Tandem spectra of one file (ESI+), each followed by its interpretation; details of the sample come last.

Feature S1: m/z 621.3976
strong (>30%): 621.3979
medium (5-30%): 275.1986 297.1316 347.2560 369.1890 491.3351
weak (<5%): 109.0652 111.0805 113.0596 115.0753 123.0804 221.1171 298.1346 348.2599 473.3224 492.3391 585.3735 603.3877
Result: C33H58NaO9+; most likely C33H58O9 as [M+Na]+. No structure assigned. (p = 0.86). Eluted at 6.7 min.
Peak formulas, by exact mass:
- m/z 621.3979 C33H58NaO9+ precursor
- m/z 603.3877 C33H56NaO8+ loss of H2O
- m/z 491.3351 C27H48NaO6+
- m/z 473.3224 C27H46NaO5+
- m/z 369.1890 C17H30NaO7+
- m/z 347.2560 C20H36NaO3+
- m/z 297.1316 C13H22NaO6+
- m/z 275.1986 C16H28NaO2+
- m/z 123.0804 C8H11O+
- m/z 113.0596 C6H9O2+
- m/z 111.0805 C7H11O+

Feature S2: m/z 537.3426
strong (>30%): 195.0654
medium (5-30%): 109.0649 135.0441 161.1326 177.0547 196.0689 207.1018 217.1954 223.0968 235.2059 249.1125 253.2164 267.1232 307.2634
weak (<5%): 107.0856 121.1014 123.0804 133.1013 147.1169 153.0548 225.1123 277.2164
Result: Tentative composition C30H49O8+. (p = 0.88). Eluted at 6.6 min.
Peak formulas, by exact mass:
- m/z 307.2634 C20H35O2+
- m/z 267.1232 C14H19O5+
- m/z 253.2164 C16H29O2+
- m/z 249.1125 C14H17O4+
- m/z 235.2059 C16H27O+
- m/z 223.0968 C12H15O4+
- m/z 217.1954 C16H25+
- m/z 207.1018 C12H15O3+
- m/z 195.0654 C10H11O4+
- m/z 177.0547 C10H9O3+
- m/z 161.1326 C12H17+
- m/z 147.1169 C11H15+
- m/z 135.0441 C8H7O2+
- m/z 133.1013 C10H13+
- m/z 123.0804 C8H11O+
- m/z 109.0649 C7H9O+
- m/z 107.0856 C8H11+

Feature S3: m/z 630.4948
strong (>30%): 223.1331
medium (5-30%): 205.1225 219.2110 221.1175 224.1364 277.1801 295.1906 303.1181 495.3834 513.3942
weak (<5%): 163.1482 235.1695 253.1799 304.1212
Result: Tentative composition C35H68NO8+. This spectrum alone may not be enough to confirm it. (p = 0.65). Eluted at 7.1 min.
Peak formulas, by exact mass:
- m/z 513.3942 C33H53O4+
- m/z 295.1906 C17H27O4+
- m/z 277.1801 C17H25O3+
- m/z 253.1799 C15H25O3+
- m/z 235.1695 C15H23O2+
- m/z 223.1331 C13H19O3+
- m/z 221.1175 C13H17O3+
- m/z 219.2110 C16H27+
- m/z 205.1225 C13H17O2+
- m/z 163.1482 C12H19+

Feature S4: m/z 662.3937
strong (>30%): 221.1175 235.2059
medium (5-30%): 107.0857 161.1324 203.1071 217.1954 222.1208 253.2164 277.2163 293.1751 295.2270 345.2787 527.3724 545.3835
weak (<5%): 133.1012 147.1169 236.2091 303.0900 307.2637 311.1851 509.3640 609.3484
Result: Low-mass fragments fit 161.1324 C12H17+, 107.0857 C8H11+. Eluted at 6.3 min.

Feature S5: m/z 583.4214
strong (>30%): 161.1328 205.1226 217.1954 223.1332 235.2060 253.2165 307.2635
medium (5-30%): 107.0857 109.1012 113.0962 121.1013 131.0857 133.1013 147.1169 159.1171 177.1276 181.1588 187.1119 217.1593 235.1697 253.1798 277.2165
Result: C33H59O8+; most likely C33H58O8 as [M+H]+. No structure assigned. (p = 0.84). Eluted at 6.9 min.
Peak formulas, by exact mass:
- m/z 307.2635 C20H35O2+
- m/z 277.2165 C18H29O2+
- m/z 253.2165 C16H29O2+
- m/z 253.1798 C15H25O3+
- m/z 235.2060 C16H27O+
- m/z 235.1697 C15H23O2+
- m/z 223.1332 C13H19O3+
- m/z 217.1954 C16H25+
- m/z 217.1593 C15H21O+
- m/z 205.1226 C13H17O2+
- m/z 187.1119 C13H15O+
- m/z 181.1588 C12H21O+
- m/z 177.1276 C12H17O+
- m/z 161.1328 C12H17+
- m/z 159.1171 C12H15+
- m/z 147.1169 C11H15+
- m/z 133.1013 C10H13+
- m/z 131.0857 C10H11+
- m/z 121.1013 C9H13+
- m/z 113.0962 C7H13O+
- m/z 109.1012 C8H13+
- m/z 107.0857 C8H11+

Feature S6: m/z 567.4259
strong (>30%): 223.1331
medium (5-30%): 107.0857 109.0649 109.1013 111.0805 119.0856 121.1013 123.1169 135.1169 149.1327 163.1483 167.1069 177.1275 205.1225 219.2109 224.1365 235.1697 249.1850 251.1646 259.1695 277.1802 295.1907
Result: Tentative composition C33H59O7+. (p = 0.53). Eluted at 7.2 min.
Peak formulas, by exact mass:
- m/z 295.1907 C17H27O4+
- m/z 277.1802 C17H25O3+
- m/z 259.1695 C17H23O2+
- m/z 251.1646 C15H23O3+
- m/z 249.1850 C16H25O2+
- m/z 235.1697 C15H23O2+
- m/z 223.1331 C13H19O3+
- m/z 219.2109 C16H27+
- m/z 205.1225 C13H17O2+
- m/z 177.1275 C12H17O+
- m/z 167.1069 C10H15O2+
- m/z 163.1483 C12H19+
- m/z 149.1327 C11H17+
- m/z 135.1169 C10H15+
- m/z 123.1169 C9H15+
- m/z 121.1013 C9H13+
- m/z 119.0856 C9H11+
- m/z 111.0805 C7H11O+
- m/z 109.1013 C8H13+
- m/z 109.0649 C7H9O+
- m/z 107.0857 C8H11+

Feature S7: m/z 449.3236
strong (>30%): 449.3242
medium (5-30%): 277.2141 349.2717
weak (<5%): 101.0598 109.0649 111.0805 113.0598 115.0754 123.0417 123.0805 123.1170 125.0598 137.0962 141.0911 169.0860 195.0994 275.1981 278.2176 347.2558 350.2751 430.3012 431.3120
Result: Low-mass fragments fit 137.0962 C9H13O+, 123.0805 C8H11O+, 115.0754 C6H11O2+, 113.0598 C6H9O2+, 111.0805 C7H11O+, 101.0598 C5H9O2+. Formula candidates: C25H46NaO5+ 0.32. Eluted at 6.9 min.

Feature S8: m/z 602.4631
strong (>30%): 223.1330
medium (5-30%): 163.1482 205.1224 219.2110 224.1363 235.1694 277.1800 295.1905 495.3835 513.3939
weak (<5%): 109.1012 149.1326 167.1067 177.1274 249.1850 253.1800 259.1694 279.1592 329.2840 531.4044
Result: Tentative composition C33H64NO8+. (p = 0.54). Eluted at 7.1 min.
Peak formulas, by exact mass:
- m/z 513.3939 C33H53O4+ loss of H11NO4
- m/z 329.2840 C23H37O+
- m/z 295.1905 C17H27O4+
- m/z 277.1800 C17H25O3+
- m/z 259.1694 C17H23O2+
- m/z 253.1800 C15H25O3+
- m/z 235.1694 C15H23O2+
- m/z 223.1330 C13H19O3+
- m/z 219.2110 C16H27+
- m/z 205.1224 C13H17O2+
- m/z 167.1067 C10H15O2+
- m/z 163.1482 C12H19+

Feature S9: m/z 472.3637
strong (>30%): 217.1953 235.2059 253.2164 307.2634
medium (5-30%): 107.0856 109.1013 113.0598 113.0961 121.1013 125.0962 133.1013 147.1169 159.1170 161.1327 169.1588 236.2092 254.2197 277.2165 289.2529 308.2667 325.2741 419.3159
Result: C26H50NO6+; most likely C26H46O6 as [M+NH4]+. No structure assigned. This ion alone may not settle the call. (p = 0.84). Eluted at 7.0 min.
Peak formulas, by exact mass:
- m/z 419.3159 C26H43O4+ loss of 2 H2O + NH3
- m/z 325.2741 C20H37O3+
- m/z 307.2634 C20H35O2+
- m/z 253.2164 C16H29O2+
- m/z 235.2059 C16H27O+
- m/z 217.1953 C16H25+
- m/z 169.1588 C11H21O+
- m/z 161.1327 C12H17+
- m/z 159.1170 C12H15+
- m/z 147.1169 C11H15+
- m/z 133.1013 C10H13+
- m/z 125.0962 C8H13O+
- m/z 121.1013 C9H13+
- m/z 113.0961 C7H13O+
- m/z 113.0598 C6H9O2+
- m/z 109.1013 C8H13+
- m/z 107.0856 C8H11+

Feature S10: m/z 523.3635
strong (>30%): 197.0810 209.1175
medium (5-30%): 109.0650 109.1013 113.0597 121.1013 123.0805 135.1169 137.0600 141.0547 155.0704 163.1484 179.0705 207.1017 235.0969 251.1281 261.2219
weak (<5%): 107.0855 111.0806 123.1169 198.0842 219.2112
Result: Tentative composition C30H51O7+. A better scan would help confirm this. (p = 0.69). Eluted at 6.9 min.
Peak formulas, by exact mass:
- m/z 261.2219 C18H29O+
- m/z 251.1281 C14H19O4+
- m/z 235.0969 C13H15O4+
- m/z 219.2112 C16H27+
- m/z 209.1175 C12H17O3+
- m/z 207.1017 C12H15O3+
- m/z 197.0810 C10H13O4+
- m/z 179.0705 C10H11O3+
- m/z 163.1484 C12H19+
- m/z 155.0704 C8H11O3+
- m/z 141.0547 C7H9O3+
- m/z 137.0600 C8H9O2+
- m/z 135.1169 C10H15+
- m/z 123.1169 C9H15+
- m/z 123.0805 C8H11O+
- m/z 121.1013 C9H13+
- m/z 113.0597 C6H9O2+
- m/z 111.0806 C7H11O+
- m/z 109.1013 C8H13+
- m/z 109.0650 C7H9O+
- m/z 107.0855 C8H11+

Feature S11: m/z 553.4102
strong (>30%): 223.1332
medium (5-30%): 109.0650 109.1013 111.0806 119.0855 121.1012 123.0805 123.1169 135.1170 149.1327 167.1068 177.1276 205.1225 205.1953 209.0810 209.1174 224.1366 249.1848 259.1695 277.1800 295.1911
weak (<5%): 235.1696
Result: C32H57O7+; most likely C32H56O7 as [M+H]+. No structure assigned. (p = 0.83). Eluted at 6.8 min.
Peak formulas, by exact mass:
- m/z 295.1911 C17H27O4+
- m/z 277.1800 C17H25O3+
- m/z 259.1695 C17H23O2+
- m/z 249.1848 C16H25O2+
- m/z 235.1696 C15H23O2+
- m/z 223.1332 C13H19O3+
- m/z 209.1174 C12H17O3+
- m/z 209.0810 C11H13O4+
- m/z 205.1953 C15H25+
- m/z 205.1225 C13H17O2+
- m/z 177.1276 C12H17O+
- m/z 167.1068 C10H15O2+
- m/z 149.1327 C11H17+
- m/z 135.1170 C10H15+
- m/z 123.1169 C9H15+
- m/z 123.0805 C8H11O+
- m/z 121.1012 C9H13+
- m/z 119.0855 C9H11+
- m/z 111.0806 C7H11O+
- m/z 109.1013 C8H13+
- m/z 109.0650 C7H9O+

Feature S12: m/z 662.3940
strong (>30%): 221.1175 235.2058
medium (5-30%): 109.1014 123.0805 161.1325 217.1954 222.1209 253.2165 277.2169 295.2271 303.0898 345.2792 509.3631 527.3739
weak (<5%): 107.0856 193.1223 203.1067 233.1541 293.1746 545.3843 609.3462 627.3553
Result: Low-mass fragments fit 161.1325 C12H17+, 123.0805 C8H11O+, 109.1014 C8H13+. Eluted at 6.9 min.

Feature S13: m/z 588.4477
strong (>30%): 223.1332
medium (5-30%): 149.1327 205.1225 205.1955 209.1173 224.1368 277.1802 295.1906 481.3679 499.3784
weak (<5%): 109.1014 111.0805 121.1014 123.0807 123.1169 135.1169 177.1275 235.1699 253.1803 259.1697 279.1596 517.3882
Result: Formula candidates: C32H62NO8+ 0.81. Under C32H62NO8+: main product ions: 517.3882 C32H53O5+, 499.3784 C32H51O4+, 295.1906 C17H27O4+, 279.1596 C16H23O4+, 277.1802 C17H25O3+, 259.1697 C17H23O2+, 253.1803 C15H25O3+, 235.1699 C15H23O2+, 223.1332 C13H19O3+, 209.1173 C12H17O3+, 205.1955 C15H25+, 205.1225 C13H17O2+, 177.1275 C12H17O+, 149.1327 C11H17+, 135.1169 C10H15+, 123.1169 C9H15+, 123.0807 C8H11O+, 121.1014 C9H13+, 111.0805 C7H11O+, 109.1014 C8H13+. Eluted at 6.9 min.

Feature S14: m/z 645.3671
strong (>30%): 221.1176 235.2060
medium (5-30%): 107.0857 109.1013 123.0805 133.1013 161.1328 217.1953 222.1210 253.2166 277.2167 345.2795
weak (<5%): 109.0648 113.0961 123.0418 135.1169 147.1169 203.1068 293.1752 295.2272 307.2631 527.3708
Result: Low-mass fragments fit 161.1328 C12H17+, 133.1013 C10H13+, 123.0805 C8H11O+, 109.1013 C8H13+, 107.0857 C8H11+. Eluted at 6.9 min.

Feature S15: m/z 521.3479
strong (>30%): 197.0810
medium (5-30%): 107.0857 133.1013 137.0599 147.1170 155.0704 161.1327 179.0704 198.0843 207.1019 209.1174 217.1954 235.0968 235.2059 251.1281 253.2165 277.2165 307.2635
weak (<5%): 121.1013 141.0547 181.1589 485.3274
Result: Tentative composition C30H49O7+. (p = 0.89). Eluted at 7.0 min.
Peak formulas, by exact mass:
- m/z 485.3274 C30H45O5+ loss of 2 H2O
- m/z 307.2635 C20H35O2+
- m/z 277.2165 C18H29O2+
- m/z 253.2165 C16H29O2+
- m/z 251.1281 C14H19O4+
- m/z 235.2059 C16H27O+
- m/z 235.0968 C13H15O4+
- m/z 217.1954 C16H25+
- m/z 209.1174 C12H17O3+
- m/z 207.1019 C12H15O3+
- m/z 197.0810 C10H13O4+
- m/z 181.1589 C12H21O+
- m/z 179.0704 C10H11O3+
- m/z 161.1327 C12H17+
- m/z 155.0704 C8H11O3+
- m/z 147.1170 C11H15+
- m/z 141.0547 C7H9O3+
- m/z 137.0599 C8H9O2+
- m/z 133.1013 C10H13+
- m/z 121.1013 C9H13+
- m/z 107.0857 C8H11+

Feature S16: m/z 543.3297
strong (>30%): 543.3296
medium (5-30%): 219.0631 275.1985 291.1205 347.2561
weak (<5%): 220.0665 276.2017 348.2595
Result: Tentative composition C30H48NaO7+. This ion alone may not settle the call. (p = 0.87). Eluted at 7.1 min.
Peak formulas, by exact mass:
- m/z 543.3296 C30H48NaO7+ precursor
- m/z 347.2561 C20H36NaO3+
- m/z 291.1205 C14H20NaO5+
- m/z 275.1985 C16H28NaO2+
- m/z 219.0631 C10H12NaO4+

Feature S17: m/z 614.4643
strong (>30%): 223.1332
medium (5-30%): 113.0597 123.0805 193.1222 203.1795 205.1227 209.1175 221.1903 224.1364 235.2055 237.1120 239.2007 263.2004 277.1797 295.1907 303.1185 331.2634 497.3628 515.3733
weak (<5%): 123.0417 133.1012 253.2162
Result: Low-mass fragments fit 123.0805 C8H11O+, 113.0597 C6H9O2+. Eluted at 7.0 min.

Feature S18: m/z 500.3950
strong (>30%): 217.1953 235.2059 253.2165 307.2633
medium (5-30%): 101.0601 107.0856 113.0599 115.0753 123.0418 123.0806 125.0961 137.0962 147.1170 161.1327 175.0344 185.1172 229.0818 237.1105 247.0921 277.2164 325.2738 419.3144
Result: Tentative composition C28H54NO6+. (p = 0.56). Eluted at 7.0 min.
Peak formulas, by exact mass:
- m/z 419.3144 C26H43O4+ loss of C2H11NO2
- m/z 325.2738 C20H37O3+
- m/z 307.2633 C20H35O2+
- m/z 253.2165 C16H29O2+
- m/z 235.2059 C16H27O+
- m/z 217.1953 C16H25+
- m/z 185.1172 C10H17O3+
- m/z 161.1327 C12H17+
- m/z 147.1170 C11H15+
- m/z 137.0962 C9H13O+
- m/z 125.0961 C8H13O+
- m/z 123.0806 C8H11O+
- m/z 115.0753 C6H11O2+
- m/z 113.0599 C6H9O2+
- m/z 107.0856 C8H11+
- m/z 101.0601 C5H9O2+

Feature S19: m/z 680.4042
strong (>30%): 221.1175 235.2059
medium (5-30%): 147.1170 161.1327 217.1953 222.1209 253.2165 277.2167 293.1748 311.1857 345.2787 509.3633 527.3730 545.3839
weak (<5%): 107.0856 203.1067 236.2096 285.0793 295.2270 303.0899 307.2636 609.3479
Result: Low-mass fragments fit 161.1327 C12H17+, 147.1170 C11H15+. Eluted at 6.4 min.

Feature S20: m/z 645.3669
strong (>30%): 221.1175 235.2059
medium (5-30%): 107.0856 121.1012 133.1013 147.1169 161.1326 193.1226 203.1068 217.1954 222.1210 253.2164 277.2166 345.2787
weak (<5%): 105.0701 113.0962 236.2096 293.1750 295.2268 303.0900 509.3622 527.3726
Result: Low-mass fragments fit 161.1326 C12H17+, 147.1169 C11H15+, 133.1013 C10H13+, 121.1012 C9H13+, 107.0856 C8H11+. Eluted at 6.3 min.

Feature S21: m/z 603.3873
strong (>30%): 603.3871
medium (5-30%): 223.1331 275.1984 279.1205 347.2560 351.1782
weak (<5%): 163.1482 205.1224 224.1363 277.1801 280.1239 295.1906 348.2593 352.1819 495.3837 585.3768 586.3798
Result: C33H56NaO8+; most likely C33H56O8 as [M+Na]+. No structure assigned. (p = 0.85). Eluted at 7.1 min.
Peak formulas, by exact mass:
- m/z 603.3871 C33H56NaO8+ precursor
- m/z 585.3768 C33H54NaO7+ loss of H2O
- m/z 351.1782 C17H28NaO6+
- m/z 347.2560 C20H36NaO3+
- m/z 295.1906 C17H27O4+
- m/z 279.1205 C13H20NaO5+
- m/z 277.1801 C17H25O3+
- m/z 275.1984 C16H28NaO2+
- m/z 223.1331 C13H19O3+
- m/z 205.1224 C13H17O2+

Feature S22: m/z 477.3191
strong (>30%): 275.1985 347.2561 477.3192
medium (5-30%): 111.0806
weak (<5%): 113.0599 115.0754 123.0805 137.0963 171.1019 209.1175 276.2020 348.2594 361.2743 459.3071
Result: C26H46NaO6+; most likely C26H46O6 as [M+Na]+. No structure assigned. (p = 0.90). Eluted at 7.0 min.
Peak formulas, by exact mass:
- m/z 477.3192 C26H46NaO6+ precursor
- m/z 361.2743 C23H37O3+
- m/z 347.2561 C20H36NaO3+
- m/z 275.1985 C16H28NaO2+
- m/z 209.1175 C12H17O3+
- m/z 123.0805 C8H11O+
- m/z 113.0599 C6H9O2+
- m/z 111.0806 C7H11O+

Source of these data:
Organism: Variovorax sp. YR750
Mass spectrometer: Q Exactive
Study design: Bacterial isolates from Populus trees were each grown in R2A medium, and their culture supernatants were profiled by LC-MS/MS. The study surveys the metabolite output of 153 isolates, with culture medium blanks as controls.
Extract: methanol-water (1:1)
Method: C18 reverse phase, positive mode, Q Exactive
Material: culture supernatant
Medium: R2A
Strain: Variovorax sp. YR750
Dataset: Populus trees 153 microbial isolates
